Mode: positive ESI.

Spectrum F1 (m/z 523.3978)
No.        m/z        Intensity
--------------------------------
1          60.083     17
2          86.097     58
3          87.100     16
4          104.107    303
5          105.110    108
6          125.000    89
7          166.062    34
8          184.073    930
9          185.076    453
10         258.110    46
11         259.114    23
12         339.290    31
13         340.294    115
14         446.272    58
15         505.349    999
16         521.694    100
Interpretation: Small ions: 104.107 C5H14NO+, 86.097 C5H12N+. It comes off at 1.8 min.

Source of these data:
Source: Mus musculus
Material: plasma
Time: 16 weeks of age
Strain: C57BL/6
Treatment: control diet
Title: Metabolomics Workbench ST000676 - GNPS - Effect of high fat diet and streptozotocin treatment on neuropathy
